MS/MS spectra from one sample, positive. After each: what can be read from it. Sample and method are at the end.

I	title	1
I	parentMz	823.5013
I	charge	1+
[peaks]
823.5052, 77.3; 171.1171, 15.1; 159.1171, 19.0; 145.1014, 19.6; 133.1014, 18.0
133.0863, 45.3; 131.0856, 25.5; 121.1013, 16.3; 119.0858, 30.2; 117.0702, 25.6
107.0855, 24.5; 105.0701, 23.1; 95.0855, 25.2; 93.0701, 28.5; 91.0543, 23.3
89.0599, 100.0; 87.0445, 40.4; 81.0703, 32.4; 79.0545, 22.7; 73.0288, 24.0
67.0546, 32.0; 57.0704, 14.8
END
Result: Fragments with one fitting formula: 171.1171 C13H15+, 159.1171 C12H15+, 145.1014 C11H13+, 131.0856 C10H11+, 121.1013 C9H13+, 119.0858 C9H11+, 117.0702 C9H9+, 107.0855 C8H11+, 105.0701 C8H9+, 95.0855 C7H11+, 93.0701 C7H9+, 91.0543 C7H7+, 89.0599 C4H9O2+, 87.0445 C4H7O2+, 81.0703 C6H9+, 79.0545 C6H7+, 73.0288 C3H5O2+, 67.0546 C5H7+, 57.0704 C4H9+. Commonly read as 91.0543 (benzyl or tropylium), 89.0599 (polyethylene glycol unit), though other structures fit. Eluted at 7.1 min.

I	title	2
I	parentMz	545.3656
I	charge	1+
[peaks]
545.3671, 100.0 [precursor]; 447.3470, 0.7; 331.1747, 1.6 [C14H28NaO7+]; 271.2412, 0.7; 177.1124, 1.8
147.1165, 1.0 [C11H15+]; 133.1014, 1.2; 133.0861, 5.5; 105.0701, 1.1 [C8H9+]; 102.0676, 0.7
95.0857, 1.7 [C7H11+]; 93.0699, 1.5 [C7H9+]; 91.0540, 0.7 [C7H7+]; 89.0598, 12.3 [C4H9O2+]; 87.0442, 3.9 [C4H7O2+]
81.0700, 2.0 [C6H9+]; 80.0545, 1.2; 73.0650, 1.6 [C4H9O+]; 73.0287, 3.9 [C3H5O2+]; 71.0860, 2.4 [C5H11+]
67.0545, 1.4 [C5H7+]; 57.0703, 2.5 [C4H9+]
END
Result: [M+Na]+ of C27H54O9; a weak lead is CCCCCCCCCCCCCOCCOCCOCCOCCOCCOCCOCC(=O)O or something close to it. A better scan would help confirm this. Eluted at 7.1 min.
Candidates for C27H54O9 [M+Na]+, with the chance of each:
  CCCCCCCCCCCCCOCCOCCOCCOCCOCCOCCOCC(=O)O (66%)
  other (34%)

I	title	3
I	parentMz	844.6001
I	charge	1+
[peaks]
325.2737, 96.7 [C20H37O3+]; 307.2629, 54.3 [C20H35O2+]; 245.2274, 8.0 [C18H29+]; 227.2006, 22.4 [C14H27O2+]; 199.1330, 18.0 [C11H19O3+]
183.1381, 22.1 [C11H19O2+]; 177.1122, 12.1; 133.0860, 56.3; 121.1010, 8.8 [C9H13+]; 109.1013, 14.2 [C8H13+]
107.0856, 9.8 [C8H11+]; 99.0440, 8.2 [C5H7O2+]; 95.0855, 23.3 [C7H11+]; 93.0699, 11.2 [C7H9+]; 89.0598, 100.0 [C4H9O2+]
87.0442, 19.7 [C4H7O2+]; 81.0701, 21.7 [C6H9+]; 79.0544, 7.6 [C6H7+]; 73.0287, 11.6 [C3H5O2+]; 69.0703, 9.8 [C5H9+]
67.0546, 18.4 [C5H7+]; 57.0703, 8.5 [C4H9+]
END
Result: Tentative composition C42H86NO15+. This ion alone may not settle the call. Eluted at 7.2 min.

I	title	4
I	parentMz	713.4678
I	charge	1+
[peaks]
326.2772, 7.7; 325.2739, 24.6 [C20H37O3+]; 307.2635, 3.9; 255.2320, 2.7; 228.2042, 6.6
227.2009, 100.0 [C14H27O2+]; 177.1126, 2.2; 133.0860, 11.2; 109.1014, 2.6; 95.0856, 4.7 [C7H11+]
89.0598, 20.8 [C4H9O2+]; 87.0442, 4.2 [C4H7O2+]; 83.0858, 2.1; 81.0701, 3.9; 73.0287, 28.0 [C3H5O2+]
71.0860, 2.8; 67.0546, 2.7; 57.0704, 4.5 [C4H9+]
END
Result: [M+H]+ of C35H68O14; a weak lead is CCCCCCCCCCCC(=O)OCCOCCOCCOCCOCCOCCOCCOCCOCCOCCOCCC(=O)O or something close to it. Eluted at 7.2 min.
Candidates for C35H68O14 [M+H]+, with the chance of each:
  CCCCCCCCCCCC(=O)OCCOCCOCCOCCOCCOCCOCCOCCOCCOCCOCCC(=O)O (27%)
  CCCCCCCCCCCC(=O)OCCOCCOCCOCCOCCOCCOCCOCCOCCOCCOCC(=O)OC (4%)
  other (69%)

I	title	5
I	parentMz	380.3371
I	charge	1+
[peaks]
363.3111, 18.2 [C20H43O5+]; 257.2479, 2.3; 195.1228, 23.4 [C8H19O5+]; 177.1123, 6.9; 151.0966, 4.8 [C6H15O4+]
133.0861, 34.1; 107.0703, 6.7 [C4H11O3+]; 99.1169, 2.6; 97.1014, 2.5; 89.0598, 100.0
85.1013, 17.4 [C6H13+]; 73.0651, 3.6; 71.0859, 23.8 [C5H11+]; 57.0704, 24.0 [C4H9+]
END
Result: [M+NH4]+ of C20H42O5; probably 3,6,9,12-Tetraoxatetracosan-1-ol, CCCCCCCCCCCCOCCOCCOCCOCCO or a near isomer. Class: Organooxygen compounds. Eluted at 7.2 min.
Candidates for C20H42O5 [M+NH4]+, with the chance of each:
  3,6,9,12-Tetraoxatetracosan-1-ol, CCCCCCCCCCCCOCCOCCOCCOCCO (80%)
  2-[2-[2-[2-(5-methylundecoxy)ethoxy]ethoxy]ethoxy]ethanol, CCCCCCC(C)CCCCOCCOCCOCCOCCO (5%)
  other (15%)

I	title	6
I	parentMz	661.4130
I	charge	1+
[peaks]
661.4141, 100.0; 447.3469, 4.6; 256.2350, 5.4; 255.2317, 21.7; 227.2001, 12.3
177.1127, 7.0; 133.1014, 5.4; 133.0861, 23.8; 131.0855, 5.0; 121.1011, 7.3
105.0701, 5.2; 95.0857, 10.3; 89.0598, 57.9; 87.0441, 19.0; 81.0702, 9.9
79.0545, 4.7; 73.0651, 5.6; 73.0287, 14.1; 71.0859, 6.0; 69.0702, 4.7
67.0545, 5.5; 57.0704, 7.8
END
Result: Fragments with one fitting formula: 131.0855 C10H11+, 121.1011 C9H13+, 105.0701 C8H9+, 95.0857 C7H11+, 89.0598 C4H9O2+, 87.0441 C4H7O2+, 81.0702 C6H9+, 79.0545 C6H7+, 73.0651 C4H9O+, 73.0287 C3H5O2+, 71.0859 C5H11+, 69.0702 C5H9+, 67.0545 C5H7+, 57.0704 C4H9+. Commonly read as 89.0598 (polyethylene glycol unit), though other structures fit. Candidate ion formulas, none certain: C34H61O12+ 0.15. Eluted at 7.1 min.

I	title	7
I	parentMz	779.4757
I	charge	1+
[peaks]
779.4778, 100.0 [precursor]; 227.2010, 6.0 [C14H27O2+]; 145.1016, 3.9 [C11H13+]; 143.0857, 7.3 [C11H11+]; 133.1015, 7.2
133.0861, 21.8; 131.0858, 10.2 [C10H11+]; 119.0856, 4.1 [C9H11+]; 117.0702, 7.8 [C9H9+]; 107.0859, 8.2 [C8H11+]
105.0699, 7.9 [C8H9+]; 95.0856, 9.9 [C7H11+]; 95.0493, 4.0 [C6H7O+]; 93.0700, 9.4 [C7H9+]; 91.0544, 9.7 [C7H7+]
89.0599, 46.5 [C4H9O2+]; 87.0441, 20.3 [C4H7O2+]; 81.0702, 8.0 [C6H9+]; 79.0544, 11.4 [C6H7+]; 73.0288, 14.7 [C3H5O2+]
67.0546, 10.8 [C5H7+]; 57.0703, 3.8 [C4H9+]
END
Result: [M+Na]+ of C37H72O15; a weak lead is CCCCCCCCCCCC(=O)OCCOCCOCCOCCOCCOCCOCCOCCOCCOCCOCCOCCC(=O)O or something close to it. Class: Carboxylic acids and derivatives. This ion alone may not settle the call. Eluted at 7.1 min.

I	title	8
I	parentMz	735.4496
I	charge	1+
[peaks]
735.4510, 100.0 [precursor]; 227.2014, 15.5 [C14H27O2+]; 177.1119, 13.3; 159.1173, 8.7 [C12H15+]; 145.1013, 7.8 [C11H13+]
133.0862, 39.0; 131.0855, 7.3 [C10H11+]; 121.1012, 8.2 [C9H13+]; 119.0856, 10.2 [C9H11+]; 107.0855, 8.7 [C8H11+]
95.0856, 11.9 [C7H11+]; 93.0699, 10.7 [C7H9+]; 91.0542, 10.1 [C7H7+]; 89.0599, 80.5 [C4H9O2+]; 87.0442, 37.1 [C4H7O2+]
85.1013, 9.4 [C6H13+]; 81.0700, 10.7 [C6H9+]; 79.0545, 10.3 [C6H7+]; 73.0650, 7.9 [C4H9O+]; 73.0287, 21.8 [C3H5O2+]
67.0545, 9.9 [C5H7+]; 57.0703, 12.0 [C4H9+]
END
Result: [M+Na]+ of C35H68O14; a weak lead is CCCCCCCCCCCC(=O)OCCOCCOCCOCCOCCOCCOCCOCCOCCOCCOCCC(=O)O or something close to it. This ion alone may not settle the call. Eluted at 7.2 min.

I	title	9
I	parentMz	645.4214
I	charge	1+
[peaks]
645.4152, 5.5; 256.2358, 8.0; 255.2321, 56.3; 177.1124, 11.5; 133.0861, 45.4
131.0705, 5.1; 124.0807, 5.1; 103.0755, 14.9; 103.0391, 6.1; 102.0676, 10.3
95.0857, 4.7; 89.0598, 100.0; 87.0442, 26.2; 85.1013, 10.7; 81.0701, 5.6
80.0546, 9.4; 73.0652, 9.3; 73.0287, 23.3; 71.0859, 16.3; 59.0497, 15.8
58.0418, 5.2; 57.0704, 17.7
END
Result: Candidate ion formulas, none certain: C34H61O11+ 0.63. Top candidate: [M+H]+ of C34H60O11. Under C34H61O11+: assigned ions: 255.2321 C16H31O2+, 131.0705 C6H11O3+, 103.0755 C5H11O2+, 103.0391 C4H7O3+, 95.0857 C7H11+, 89.0598 C4H9O2+, 87.0442 C4H7O2+, 85.1013 C6H13+, 81.0701 C6H9+, 73.0652 C4H9O+, 73.0287 C3H5O2+, 71.0859 C5H11+, 59.0497 C3H7O+, 57.0704 C4H9+. Eluted at 7.2 min.

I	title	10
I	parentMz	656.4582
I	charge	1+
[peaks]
227.2003, 5.7 [C14H27O2+]; 177.1117, 2.4; 172.1413, 4.3; 171.1381, 96.8 [C10H19O2+]; 144.1103, 2.8
143.1068, 100.0 [C8H15O2+]; 133.0860, 7.7; 131.0705, 4.1 [C6H11O3+]; 105.0699, 2.4; 99.0803, 2.6
89.0598, 17.7 [C4H9O2+]; 87.0442, 10.8 [C4H7O2+]; 81.0700, 3.2; 79.0546, 2.2; 73.0287, 5.9 [C3H5O2+]
71.0858, 5.8 [C5H11+]; 67.0546, 2.5; 57.0704, 6.8 [C4H9+]
END
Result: [M+NH4]+ of C32H62O12; a weak lead is CCCCCCCC(=O)OCCOCCOCCOCCOCCOCCOCCOCCOCCOC(=O)CCCCC or something close to it. Eluted at 7.1 min.
Candidates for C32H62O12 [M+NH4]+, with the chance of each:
  CCCCCCCC(=O)OCCOCCOCCOCCOCCOCCOCCOCCOCCOC(=O)CCCCC (37%)
  CCCCCC(=O)OCCOCCOCCOCCOCCOCCOCCOCCOCCOC(=O)C(CC)CCCC (14%)
  other (49%)

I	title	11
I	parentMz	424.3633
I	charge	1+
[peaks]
407.3370, 10.9 [C22H47O6+]; 257.2477, 2.9; 239.1490, 12.0 [C10H23O6+]; 195.1228, 2.3; 177.1122, 8.0
151.0965, 3.3; 133.0860, 43.8; 111.1168, 2.2; 107.0703, 2.8; 99.1169, 2.5
97.1013, 3.2; 89.0598, 100.0; 85.1013, 18.4 [C6H13+]; 73.0651, 4.2 [C4H9O+]; 71.0858, 24.7 [C5H11+]
69.0703, 2.1; 57.0704, 26.9 [C4H9+]
END
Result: [M+NH4]+ of C22H46O6; a weak lead is Laureth-5, CCCCCCCCCCCCOCCOCCOCCOCCOCCO or something close to it. Class: Organooxygen compounds. Eluted at 7.1 min.
Candidates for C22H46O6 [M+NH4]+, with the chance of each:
  Laureth-5, CCCCCCCCCCCCOCCOCCOCCOCCOCCO (69%)
  CCCCCC(C)CCCCCOCCOCCOCCOCCOCCO (7%)
  CCCCCCCCC(C)CCOCCOCCOCCOCCOCCO (6%)
  CCCCCCC(C)CCCCOCCOCCOCCOCCOCCO (3%)
  other (15%)

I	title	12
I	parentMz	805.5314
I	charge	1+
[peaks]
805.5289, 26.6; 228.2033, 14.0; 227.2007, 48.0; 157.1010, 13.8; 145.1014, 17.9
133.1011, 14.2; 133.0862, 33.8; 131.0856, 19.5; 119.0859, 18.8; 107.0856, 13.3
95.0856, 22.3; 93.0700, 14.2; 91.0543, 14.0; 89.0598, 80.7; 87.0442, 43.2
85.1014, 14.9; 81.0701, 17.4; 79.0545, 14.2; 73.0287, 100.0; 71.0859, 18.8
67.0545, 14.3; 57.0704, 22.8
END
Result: Fragments with one fitting formula: 157.1010 C12H13+, 145.1014 C11H13+, 131.0856 C10H11+, 119.0859 C9H11+, 107.0856 C8H11+, 95.0856 C7H11+, 93.0700 C7H9+, 91.0543 C7H7+, 89.0598 C4H9O2+, 87.0442 C4H7O2+, 85.1014 C6H13+, 81.0701 C6H9+, 79.0545 C6H7+, 73.0287 C3H5O2+, 71.0859 C5H11+, 67.0545 C5H7+, 57.0704 C4H9+. Commonly read as 89.0598 (polyethylene glycol unit), though other structures fit. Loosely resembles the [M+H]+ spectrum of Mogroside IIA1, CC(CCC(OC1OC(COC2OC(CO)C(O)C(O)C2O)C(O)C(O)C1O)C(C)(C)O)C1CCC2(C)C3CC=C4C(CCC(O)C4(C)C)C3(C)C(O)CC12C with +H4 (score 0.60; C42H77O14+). Eluted at 7.1 min.

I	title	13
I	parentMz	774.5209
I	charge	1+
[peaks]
255.2319, 3.3; 228.2039, 6.8; 227.2008, 100.0 [C14H27O2+]; 177.1129, 2.5; 133.0860, 12.4
117.0547, 3.1; 95.0856, 3.1; 89.0598, 23.8 [C4H9O2+]; 87.0442, 7.7 [C4H7O2+]; 85.1013, 2.7
81.0702, 3.8; 73.0650, 2.1; 73.0287, 37.4 [C3H5O2+]; 71.0859, 3.0; 67.0546, 2.5
57.0704, 4.3 [C4H9+]
END
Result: [M+NH4]+ of C37H72O15; a weak lead is CCCCCCCCCCCC(=O)OCCOCCOCCOCCOCCOCCOCCOCCOCCOCCOCCOCCC(=O)O or something close to it. Class: Carboxylic acids and derivatives. Eluted at 7.2 min.
Candidates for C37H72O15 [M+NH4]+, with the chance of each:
  CCCCCCCCCCCC(=O)OCCOCCOCCOCCOCCOCCOCCOCCOCCOCCOCCOCCC(=O)O (24%)
  CCCCCCCCCCCC(=O)OCCOCCOCCOCCOCCOCCOCCOCCOCCOCCOCCOCC(=O)OC (16%)
  other (60%)

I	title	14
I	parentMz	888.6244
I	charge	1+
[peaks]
325.2739, 66.2 [C20H37O3+]; 307.2628, 35.3 [C20H35O2+]; 227.2008, 12.8 [C14H27O2+]; 183.1382, 10.8 [C11H19O2+]; 177.1119, 13.0
171.1382, 12.0 [C10H19O2+]; 133.1009, 11.8; 133.0860, 59.3; 131.0854, 10.3 [C10H11+]; 119.0853, 12.6 [C9H11+]
109.1013, 12.3 [C8H13+]; 107.0856, 10.0 [C8H11+]; 105.0700, 10.1 [C8H9+]; 95.0857, 22.8 [C7H11+]; 93.0700, 13.9 [C7H9+]
91.0543, 13.0 [C7H7+]; 89.0598, 100.0 [C4H9O2+]; 87.0441, 24.7 [C4H7O2+]; 81.0701, 22.4 [C6H9+]; 79.0544, 11.9 [C6H7+]
73.0287, 10.9 [C3H5O2+]; 67.0546, 13.2 [C5H7+]
END
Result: Tentative composition C44H90NO16+. This ion alone may not settle the call. Eluted at 7.2 min.

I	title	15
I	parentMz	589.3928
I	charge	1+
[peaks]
589.3936, 100.0 [precursor]; 447.3489, 1.8 [C28H47O4+]; 375.2008, 2.6 [C16H32NaO8+]; 177.1125, 1.8; 135.1171, 0.8 [C10H15+]
133.0860, 7.8; 109.1012, 0.9 [C8H13+]; 107.0859, 2.0 [C8H11+]; 95.0856, 3.0 [C7H11+]; 93.0703, 0.9 [C7H9+]
89.0598, 15.2 [C4H9O2+]; 87.0442, 5.7 [C4H7O2+]; 85.1014, 1.1 [C6H13+]; 81.0701, 2.1 [C6H9+]; 80.0546, 1.9
79.0545, 1.0 [C6H7+]; 73.0652, 1.0 [C4H9O+]; 73.0286, 4.7 [C3H5O2+]; 71.0859, 2.8 [C5H11+]; 67.0547, 1.0 [C5H7+]
57.0704, 2.4 [C4H9+]; 55.0548, 0.9 [C4H7+]
END
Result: Tentative composition C29H58NaO10+. A better scan would help confirm this. Eluted at 7.1 min.
Candidates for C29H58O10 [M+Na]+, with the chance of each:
  CCCCCCCCCCCCCOCCOCCOCCOCCOCCOCCOCCOCC(=O)O (24%)
  other (76%)

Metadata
Acquired on: Q Exactive
Sample: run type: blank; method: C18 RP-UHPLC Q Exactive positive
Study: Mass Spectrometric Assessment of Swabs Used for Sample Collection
Keywords: Swab, metabolomics, GNPS, feces
Repository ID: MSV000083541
